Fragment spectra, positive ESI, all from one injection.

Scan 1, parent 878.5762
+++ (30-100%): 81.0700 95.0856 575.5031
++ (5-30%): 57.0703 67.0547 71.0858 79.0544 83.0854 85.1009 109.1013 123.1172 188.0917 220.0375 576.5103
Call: [M+H]+ of C45H84NO13P; a weak lead is CCCCCC=CCC=CCCCCCCCC(=O)OC(COC(=O)CCCCCCCCCCCCCCC)COP(=O)(O)OCCNCC1(O)OCC(O)C(O)C1O or something close to it. Class: Glycerophospholipids. RT 501 s.
Annotated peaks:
  m/z 57.0703 C4H9+
  m/z 67.0547 C5H7+
  m/z 71.0858 C5H11+
  m/z 79.0544 C6H7+
  m/z 81.0700 C6H9+
  m/z 83.0854 C6H11+
  m/z 85.1009 C6H13+
  m/z 95.0856 C7H11+
  m/z 109.1013 C8H13+
  m/z 123.1172 C9H15+
  m/z 188.0917 C8H14NO4+
  m/z 220.0375 C7H11NO5P+
  m/z 575.5031 C37H67O4+
  m/z 576.5103 C33H71NO4P+
Ranked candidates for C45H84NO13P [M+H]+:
  CCCCCC=CCC=CCCCCCCCC(=O)OC(COC(=O)CCCCCCCCCCCCCCC)COP(=O)(O)OCCNCC1(O)OCC(O)C(O)C1O: 61%
  not listed: 39%

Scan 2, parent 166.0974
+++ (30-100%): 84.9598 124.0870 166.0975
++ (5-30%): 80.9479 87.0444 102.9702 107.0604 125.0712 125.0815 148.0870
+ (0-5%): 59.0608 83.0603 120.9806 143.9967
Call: C8H12N3O+; most likely C8H11N3O as [M+H]+. No structure assigned. RT 503 s.
Annotated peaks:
  m/z 83.0603 C4H7N2+ (loss of C4H5NO)
  m/z 107.0604 C6H7N2+ (loss of C2H5NO)
  m/z 124.0870 C6H10N3+ (loss of C2H2O)
  m/z 125.0712 C6H9N2O+ (loss of C2H3N)
  m/z 148.0870 C8H10N3+ (loss of H2O)
  m/z 166.0975 C8H12N3O+ (precursor)
Ranked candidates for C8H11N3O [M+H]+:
  N-(2,4-diaminophenyl)acetamide, CC(=O)Nc1ccc(N)cc1N: 8%
  CC(=O)Nc1cnc(C)nc1C (in silico): 5%
  N-(2,5-dimethylpyrimidin-4-yl)acetamide, CC(=O)Nc1nc(C)ncc1C (in silico): 3%
  not listed: 84%

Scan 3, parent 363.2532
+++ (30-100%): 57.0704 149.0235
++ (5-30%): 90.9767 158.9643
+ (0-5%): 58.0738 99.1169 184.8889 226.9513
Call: [M+H]+ of C22H34O4; a weak lead is Diheptyl phthalate, CCCCCCCOC(=O)c1ccccc1C(=O)OCCCCCCC or something close to it. Class: Benzene and substituted derivatives. RT 504 s.
Annotated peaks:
  m/z 57.0704 C4H9+
  m/z 99.1169 C7H15+
  m/z 149.0235 C8H5O3+
Ranked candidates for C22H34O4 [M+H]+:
  Diisoheptyl phthalate, CC(C)CCCCOC(=O)c1ccccc1C(=O)OCCCCC(C)C: 30%
  Diheptyl phthalate, CCCCCCCOC(=O)c1ccccc1C(=O)OCCCCCCC: 13%
  bis(4,4-dimethylpentyl) benzene-1,2-dicarboxylate, CC(C)(C)CCCOC(=O)c1ccccc1C(=O)OCCCC(C)(C)C: 8%
  bis(2-ethylpentyl) benzene-1,2-dicarboxylate, CCCC(CC)COC(=O)c1ccccc1C(=O)OCC(CC)CCC: 5%
  bis(4-methylhexyl) benzene-1,2-dicarboxylate, CCC(C)CCCOC(=O)c1ccccc1C(=O)OCCCC(C)CC: 5%
  not listed: 39%

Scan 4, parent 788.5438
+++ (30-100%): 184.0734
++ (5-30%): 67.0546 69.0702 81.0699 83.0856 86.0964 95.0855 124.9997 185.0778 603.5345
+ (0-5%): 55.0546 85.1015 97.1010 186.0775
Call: Probably PS 36:2, C42H78NO10P, as [M+H]+. RT 504 s.
Annotated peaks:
  m/z 67.0546 C5H7+
  m/z 69.0702 C5H9+
  m/z 81.0699 C6H9+
  m/z 83.0856 C6H11+
  m/z 86.0964 C5H12N+
  m/z 95.0855 C7H11+
  m/z 124.9997 C2H6O4P+
  m/z 184.0734 C5H15NO4P+
  m/z 603.5345 C39H71O4+

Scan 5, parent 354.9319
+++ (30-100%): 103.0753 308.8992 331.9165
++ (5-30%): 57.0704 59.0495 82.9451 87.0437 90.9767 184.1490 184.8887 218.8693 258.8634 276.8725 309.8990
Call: Reads as inorganic or metal-containing ion. RT 505 s.

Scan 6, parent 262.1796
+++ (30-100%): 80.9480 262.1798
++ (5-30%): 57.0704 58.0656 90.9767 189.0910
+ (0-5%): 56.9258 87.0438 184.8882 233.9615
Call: Tentative composition C16H24NO2+. The call may need more than this one scan. RT 506 s.

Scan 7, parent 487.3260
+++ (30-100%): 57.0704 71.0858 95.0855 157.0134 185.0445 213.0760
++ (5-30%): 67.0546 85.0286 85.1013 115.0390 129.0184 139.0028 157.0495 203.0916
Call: C26H47O8+; most likely C26H46O8 as [M+H]+. No structure assigned. RT 508 s.
Annotated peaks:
  m/z 57.0704 C4H9+
  m/z 67.0546 C5H7+
  m/z 71.0858 C5H11+
  m/z 85.0286 C4H5O2+
  m/z 85.1013 C6H13+
  m/z 95.0855 C7H11+
  m/z 115.0390 C5H7O3+
  m/z 129.0184 C5H5O4+
  m/z 157.0134 C6H5O5+
  m/z 157.0495 C7H9O4+
  m/z 185.0445 C8H9O5+
  m/z 203.0916 C9H15O5+
  m/z 213.0760 C10H13O5+

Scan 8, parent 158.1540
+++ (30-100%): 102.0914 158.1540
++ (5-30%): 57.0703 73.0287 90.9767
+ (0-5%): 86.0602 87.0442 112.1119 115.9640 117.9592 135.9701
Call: Tentative composition C9H20NO+. RT 511 s.
Annotated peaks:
  m/z 57.0703 C4H9+
  m/z 86.0602 C4H8NO+ (loss of C5H12)
  m/z 102.0914 C5H12NO+ (loss of C4H8)
  m/z 112.1119 C7H14N+ (loss of C2H6O)
  m/z 158.1540 C9H20NO+ (precursor)

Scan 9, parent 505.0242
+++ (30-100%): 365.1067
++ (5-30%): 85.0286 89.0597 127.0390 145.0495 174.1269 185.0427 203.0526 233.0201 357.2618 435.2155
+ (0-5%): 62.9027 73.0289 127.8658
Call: Fragments with one fitting formula: 174.1269 C12H16N+, 127.0390 C6H7O3+, 89.0597 C4H9O2+, 85.0286 C4H5O2+. RT 511 s.

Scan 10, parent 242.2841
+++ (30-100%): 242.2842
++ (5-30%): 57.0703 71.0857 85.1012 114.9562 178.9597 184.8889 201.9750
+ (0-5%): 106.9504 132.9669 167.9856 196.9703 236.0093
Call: The ion is C16H36N+. RT 514 s.

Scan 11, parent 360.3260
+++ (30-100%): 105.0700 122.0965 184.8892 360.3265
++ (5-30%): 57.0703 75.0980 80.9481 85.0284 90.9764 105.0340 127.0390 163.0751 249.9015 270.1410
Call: [M+H]+ of C24H41NO; a weak lead is C16 0 N-Acyl 2-phenylethylamine, CCCCCCCCCCCCCCCC(=O)NCCc1ccccc1 or something close to it. Class: Fatty Acyls. RT 516 s.
Annotated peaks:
  m/z 57.0703 C4H9+
  m/z 105.0340 C7H5O+
  m/z 105.0700 C8H9+
  m/z 122.0965 C8H12N+
  m/z 360.3265 C24H42NO+ (precursor)
Ranked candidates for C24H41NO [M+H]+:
  C16 0 N-Acyl 2-phenylethylamine, CCCCCCCCCCCCCCCC(=O)NCCc1ccccc1: 54%
  not listed: 46%

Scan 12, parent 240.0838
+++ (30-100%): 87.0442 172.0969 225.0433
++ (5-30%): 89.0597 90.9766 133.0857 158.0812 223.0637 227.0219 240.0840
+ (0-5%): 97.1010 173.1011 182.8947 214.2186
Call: Tentative composition C9H15NNaO5+. This ion alone may not settle the call. RT 520 s.
Annotated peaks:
  m/z 87.0442 C4H7O2+
  m/z 89.0597 C4H9O2+
  m/z 133.0857 C6H13O3+
  m/z 158.0812 C7H12NO3+ (loss of C2H3NaO2)
  m/z 172.0969 C8H14NO3+ (loss of CHNaO2)
  m/z 240.0840 C9H15NNaO5+ (precursor)

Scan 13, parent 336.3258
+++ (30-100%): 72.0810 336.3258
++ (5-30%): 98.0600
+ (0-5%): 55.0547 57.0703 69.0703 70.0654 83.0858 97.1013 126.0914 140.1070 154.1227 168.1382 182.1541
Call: C22H42NO+; most likely C22H41NO as [M+H]+. No structure assigned. Class: Pyrrolidines. RT 525 s.
Annotated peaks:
  m/z 55.0547 C4H7+
  m/z 69.0703 C5H9+
  m/z 70.0654 C4H8N+
  m/z 72.0810 C4H10N+
  m/z 98.0600 C5H8NO+
  m/z 126.0914 C7H12NO+
  m/z 140.1070 C8H14NO+
  m/z 154.1227 C9H16NO+
  m/z 168.1382 C10H18NO+
  m/z 182.1541 C11H20NO+
  m/z 336.3258 C22H42NO+ (precursor)

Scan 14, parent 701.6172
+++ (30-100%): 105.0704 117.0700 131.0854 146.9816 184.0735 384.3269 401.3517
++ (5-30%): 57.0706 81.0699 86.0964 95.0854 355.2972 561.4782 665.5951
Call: Fragments with one fitting formula: 131.0854 C10H11+, 117.0700 C9H9+, 105.0704 C8H9+, 95.0854 C7H11+, 86.0964 C5H12N+, 81.0699 C6H9+, 57.0706 C4H9+. RT 525 s.

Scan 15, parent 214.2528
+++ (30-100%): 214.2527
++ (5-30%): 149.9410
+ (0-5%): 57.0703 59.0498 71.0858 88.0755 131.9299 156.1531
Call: Tentative composition C14H32N+. RT 530 s.

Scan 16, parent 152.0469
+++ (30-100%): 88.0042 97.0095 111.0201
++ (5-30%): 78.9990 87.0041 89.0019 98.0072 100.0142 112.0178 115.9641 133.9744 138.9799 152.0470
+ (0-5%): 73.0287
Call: The ion is C6H11KNO+. This ion alone may not settle the call. Some main peaks are unassigned, so the spectrum may be mixed. RT 531 s.

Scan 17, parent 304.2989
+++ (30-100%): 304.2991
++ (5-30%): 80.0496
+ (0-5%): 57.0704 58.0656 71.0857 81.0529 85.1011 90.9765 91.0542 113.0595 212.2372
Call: [M]+ of C21H38N; a weak lead is Benzododecinium, CCCCCCCCCCCC[N+](C)(C)Cc1ccccc1 or something close to it. RT 536 s.
Annotated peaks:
  m/z 57.0704 C4H9+
  m/z 58.0656 C3H8N+
  m/z 71.0857 C5H11+
  m/z 80.0496 C5H6N+
  m/z 85.1011 C6H13+
  m/z 91.0542 C7H7+
  m/z 212.2372 C14H30N+ (loss of C7H8)
  m/z 304.2991 C21H38N+ (precursor)
Ranked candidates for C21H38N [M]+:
  Benzododecinium, CCCCCCCCCCCC[N+](C)(C)Cc1ccccc1: 34%
  Cetylpyridinium, CCCCCCCCCCCCCCCC[n+]1ccccc1: 6%
  not listed: 60%

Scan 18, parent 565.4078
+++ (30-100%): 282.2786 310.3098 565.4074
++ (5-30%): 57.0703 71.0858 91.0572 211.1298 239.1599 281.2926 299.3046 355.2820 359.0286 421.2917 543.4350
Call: The ion is C31H58NaO7+. This scan alone may not settle the call. RT 538 s.

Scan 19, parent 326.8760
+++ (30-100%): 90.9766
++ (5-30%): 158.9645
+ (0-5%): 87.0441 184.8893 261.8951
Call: Likely salt cluster ion: C2H6O6Cl2Na4K+. RT 545 s.

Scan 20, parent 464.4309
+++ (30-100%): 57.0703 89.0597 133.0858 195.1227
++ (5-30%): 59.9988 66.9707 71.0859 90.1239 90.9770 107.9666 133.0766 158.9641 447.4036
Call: [M+NH4]+ of C26H54O5; a weak lead is 2-[2-[2-(2-octadecoxyethoxy)ethoxy]ethoxy]ethanol, CCCCCCCCCCCCCCCCCCOCCOCCOCCOCCO or something close to it. Class: Organooxygen compounds. RT 545 s.
Annotated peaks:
  m/z 57.0703 C4H9+
  m/z 71.0859 C5H11+
  m/z 195.1227 C8H19O5+
  m/z 447.4036 C26H55O5+ (loss of NH3)
Ranked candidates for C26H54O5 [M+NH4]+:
  2-[2-[2-(2-octadecoxyethoxy)ethoxy]ethoxy]ethanol, CCCCCCCCCCCCCCCCCCOCCOCCOCCOCCO: 66%
  not listed: 34%

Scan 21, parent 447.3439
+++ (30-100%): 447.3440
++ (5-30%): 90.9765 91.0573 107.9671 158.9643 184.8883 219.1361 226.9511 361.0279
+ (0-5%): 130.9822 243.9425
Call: Tentative composition C26H48NaO4+. This ion alone may not settle the call. RT 548 s.

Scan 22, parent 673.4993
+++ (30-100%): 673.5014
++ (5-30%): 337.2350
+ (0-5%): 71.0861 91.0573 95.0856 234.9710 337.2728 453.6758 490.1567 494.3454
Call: Fragments with one fitting formula: 95.0856 C7H11+, 71.0861 C5H11+. RT 548 s.

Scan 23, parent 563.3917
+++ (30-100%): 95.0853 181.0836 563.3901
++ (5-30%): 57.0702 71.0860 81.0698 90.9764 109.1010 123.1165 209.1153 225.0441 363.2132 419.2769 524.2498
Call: Tentative composition C31H56NaO7+. RT 549 s.
Annotated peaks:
  m/z 57.0702 C4H9+
  m/z 71.0860 C5H11+
  m/z 81.0698 C6H9+
  m/z 95.0853 C7H11+
  m/z 109.1010 C8H13+
  m/z 123.1165 C9H15+
  m/z 181.0836 C8H14NaO3+
  m/z 209.1153 C10H18NaO3+
  m/z 363.2132 C19H32NaO5+
  m/z 419.2769 C23H40NaO5+
  m/z 563.3901 C31H56NaO7+ (precursor)

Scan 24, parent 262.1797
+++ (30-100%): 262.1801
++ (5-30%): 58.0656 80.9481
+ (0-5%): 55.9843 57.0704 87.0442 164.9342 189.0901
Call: C16H24NO2+; most likely C16H23NO2 as [M+H]+. No structure assigned. This scan alone may not settle the call. RT 549 s.
Annotated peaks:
  m/z 57.0704 C4H9+
  m/z 58.0656 C3H8N+
  m/z 87.0442 C4H7O2+
  m/z 189.0901 C12H13O2+ (loss of C4H11N)
  m/z 262.1801 C16H24NO2+ (precursor)

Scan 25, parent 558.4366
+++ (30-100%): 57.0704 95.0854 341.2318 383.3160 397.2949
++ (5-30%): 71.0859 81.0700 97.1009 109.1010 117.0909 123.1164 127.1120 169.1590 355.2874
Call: Tentative composition C31H60NO7+. RT 550 s.
Annotated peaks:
  m/z 57.0704 C4H9+
  m/z 71.0859 C5H11+
  m/z 81.0700 C6H9+
  m/z 95.0854 C7H11+
  m/z 97.1009 C7H13+
  m/z 109.1010 C8H13+
  m/z 117.0909 C6H13O2+
  m/z 123.1164 C9H15+
  m/z 127.1120 C8H15O+
  m/z 169.1590 C11H21O+
  m/z 341.2318 C19H33O5+
  m/z 383.3160 C23H43O4+
  m/z 397.2949 C23H41O5+

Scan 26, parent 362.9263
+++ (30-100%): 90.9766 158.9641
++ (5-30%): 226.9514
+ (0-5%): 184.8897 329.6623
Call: Likely salt cluster ion: C5H5O10Na6+. RT 550 s.

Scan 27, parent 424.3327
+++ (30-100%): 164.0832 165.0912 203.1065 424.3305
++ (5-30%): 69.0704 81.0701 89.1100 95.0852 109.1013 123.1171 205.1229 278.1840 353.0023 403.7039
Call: Fragments with one fitting formula: 123.1171 C9H15+, 109.1013 C8H13+, 95.0852 C7H11+, 81.0701 C6H9+, 69.0704 C5H9+. RT 552 s.

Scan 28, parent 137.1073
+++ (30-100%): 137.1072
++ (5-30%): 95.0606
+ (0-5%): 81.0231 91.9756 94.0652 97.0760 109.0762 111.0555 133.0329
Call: C8H13N2+; most likely C8H12N2 as [M+H]+. No structure assigned. RT 553 s.
Annotated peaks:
  m/z 94.0652 C6H8N+ (loss of C2H5N)
  m/z 95.0606 C5H7N2+ (loss of C3H6)
  m/z 97.0760 C5H9N2+ (loss of C3H4)
  m/z 109.0762 C6H9N2+ (loss of C2H4)
  m/z 137.1072 C8H13N2+ (precursor)

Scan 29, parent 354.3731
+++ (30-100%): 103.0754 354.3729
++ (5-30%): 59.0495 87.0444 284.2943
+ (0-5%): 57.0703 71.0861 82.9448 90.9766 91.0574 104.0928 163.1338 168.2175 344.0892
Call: Tentative composition C23H48NO+. The call may need more than this one scan. RT 553 s.

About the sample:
Study organism: Homo sapiens
Instrument: Q Exactive
Preparation in this study: Thermo Q Exactive, C18 reversed-phase UHPLC, positive polarity data-dependent LC-MS/MS.
Material: baby formula
Product: Abbott Pro Sensitive
Method: C18 RP-UHPLC, positive mode, Q Exactive
Title: FOOD Project - Baby Formula
